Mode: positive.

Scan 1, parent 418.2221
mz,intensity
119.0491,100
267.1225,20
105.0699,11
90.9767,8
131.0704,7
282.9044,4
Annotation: Likely formula C23H28O6 ([M+NH4]+, ion C23H32NO6+). Elutes at 338 s.
Fragment ions: m/z 105.0699 C8H9+; m/z 119.0491 C8H7O+; m/z 131.0704 C6H11O3+; m/z 267.1225 C14H19O5+

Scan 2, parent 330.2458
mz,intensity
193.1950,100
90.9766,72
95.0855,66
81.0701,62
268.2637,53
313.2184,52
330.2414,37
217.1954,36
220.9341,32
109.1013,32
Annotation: Neutral losses: NH3 to 313.2184. Fragments with one fitting formula: 109.1013 C8H13+, 95.0855 C7H11+, 81.0701 C6H9+. Elutes at 343 s.

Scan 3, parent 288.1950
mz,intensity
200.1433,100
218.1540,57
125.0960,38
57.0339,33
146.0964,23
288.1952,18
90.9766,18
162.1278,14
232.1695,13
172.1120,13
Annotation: Best ion formula, uncertain: C18H26NO2+. This scan alone may not settle the call. Elutes at 337 s.
Fragment ions: m/z 57.0339 C3H5O+; m/z 125.0960 C8H13O+; m/z 146.0964 C10H12N+; m/z 162.1278 C11H16N+; m/z 172.1120 C12H14N+; m/z 200.1433 C14H18N+ (C4H8O2 lost); m/z 218.1540 C14H20NO+ (C4H6O lost); m/z 232.1695 C15H22NO+ (C3H4O lost); m/z 288.1952 C18H26NO2+ (precursor)

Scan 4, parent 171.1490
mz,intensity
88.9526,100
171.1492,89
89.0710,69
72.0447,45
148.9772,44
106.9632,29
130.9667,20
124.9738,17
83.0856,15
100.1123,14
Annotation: Likely formula C9H18N2O ([M+H]+, ion C9H19N2O+). Elutes at 342 s.

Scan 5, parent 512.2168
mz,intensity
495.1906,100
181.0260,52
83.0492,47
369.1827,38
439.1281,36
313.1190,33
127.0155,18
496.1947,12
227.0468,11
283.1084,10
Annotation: Neutral losses: NH3 to 495.1906. Tentative formulas, best first: C21H40NO9P2+, score 0.78; C26H34F3NO4P+, score 0.13. Under C21H40NO9P2+: assigned ions: 495.1906 C21H37O9P2+, 439.1281 C17H29O9P2+, 369.1827 C19H30O5P+, 313.1190 C15H22O5P+, 283.1084 C14H20O4P+, 227.0468 C10H12O4P+, 181.0260 C5H10O5P+, 127.0155 C2H8O4P+, 83.0492 C5H7O+. Elutes at 344 s.

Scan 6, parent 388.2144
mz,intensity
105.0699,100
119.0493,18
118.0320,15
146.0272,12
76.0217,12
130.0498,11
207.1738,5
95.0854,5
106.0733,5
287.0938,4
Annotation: Likely formula C19H33NO5S ([M+H]+, ion C19H34NO5S+). This scan alone may not settle the call. Elutes at 341 s.
Fragment ions: m/z 76.0217 C2H6NS+; m/z 95.0854 C7H11+; m/z 105.0699 C8H9+; m/z 118.0320 C4H8NOS+; m/z 119.0493 C8H7O+; m/z 130.0498 C5H8NO3+; m/z 146.0272 C5H8NO2S+; m/z 207.1738 C14H23O+; m/z 287.0938 C13H19O5S+

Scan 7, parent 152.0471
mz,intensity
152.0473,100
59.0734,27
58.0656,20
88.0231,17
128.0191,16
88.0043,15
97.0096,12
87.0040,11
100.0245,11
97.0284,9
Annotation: Composition C6H11KNO+; not identified further. Another ion of the same compound would help confirm this. Elutes at 345 s.

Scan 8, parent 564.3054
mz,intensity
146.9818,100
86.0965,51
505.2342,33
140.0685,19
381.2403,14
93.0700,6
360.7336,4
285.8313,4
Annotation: Probably LPC 20:5, C28H48NO7P, as [M+Na]+. Elutes at 342 s.
Fragment ions: m/z 86.0965 C5H12N+; m/z 93.0700 C7H9+; m/z 140.0685 C5H11NNaO2+; m/z 146.9818 C2H5NaO4P+; m/z 505.2342 C25H39NaO7P+ (C3H9N lost)

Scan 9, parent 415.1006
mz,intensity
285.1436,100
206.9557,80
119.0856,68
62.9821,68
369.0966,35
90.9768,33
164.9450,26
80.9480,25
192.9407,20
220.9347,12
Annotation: Fragments with one fitting formula: 119.0856 C9H11+. Elutes at 340 s.

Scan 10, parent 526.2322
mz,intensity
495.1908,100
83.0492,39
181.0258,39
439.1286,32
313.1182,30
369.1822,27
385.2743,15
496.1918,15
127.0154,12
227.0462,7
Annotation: Neutral losses: CH5N to 495.1908. Fragments with one fitting formula: 83.0492 C5H7O+. Elutes at 345 s.

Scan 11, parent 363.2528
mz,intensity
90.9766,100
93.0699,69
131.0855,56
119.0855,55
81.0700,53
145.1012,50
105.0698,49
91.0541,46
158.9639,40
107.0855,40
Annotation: Likely formula C22H34O4 ([M+H]+, ion C22H35O4+). Elutes at 345 s.
Fragment ions: m/z 81.0700 C6H9+; m/z 91.0541 C7H7+; m/z 93.0699 C7H9+; m/z 105.0698 C8H9+; m/z 107.0855 C8H11+; m/z 119.0855 C9H11+; m/z 131.0855 C10H11+; m/z 145.1012 C11H13+

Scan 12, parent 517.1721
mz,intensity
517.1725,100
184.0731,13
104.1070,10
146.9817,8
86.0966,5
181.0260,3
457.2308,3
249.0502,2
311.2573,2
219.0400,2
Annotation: Fragments with one fitting formula: 104.1070 C5H14NO+, 86.0966 C5H12N+. Often a marker: 104.1070 (choline); isomers are possible. Elutes at 344 s.

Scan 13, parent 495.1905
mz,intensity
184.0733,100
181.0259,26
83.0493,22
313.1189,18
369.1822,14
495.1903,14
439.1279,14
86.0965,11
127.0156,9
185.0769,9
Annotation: Likely metal adduct ion. This scan alone may not settle the call. Elutes at 343 s.

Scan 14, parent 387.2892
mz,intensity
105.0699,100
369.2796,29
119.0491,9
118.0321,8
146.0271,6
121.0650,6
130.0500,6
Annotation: Best ion formula, uncertain: C25H39O3+. This scan alone may not settle the call. Elutes at 343 s.
Fragment ions: m/z 105.0699 C8H9+; m/z 119.0491 C8H7O+; m/z 121.0650 C8H9O+; m/z 369.2796 C25H37O2+ (H2O lost)

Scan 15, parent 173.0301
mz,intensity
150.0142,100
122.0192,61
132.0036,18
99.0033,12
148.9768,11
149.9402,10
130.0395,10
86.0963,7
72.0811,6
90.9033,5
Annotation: Not annotated. Elutes at 338 s.
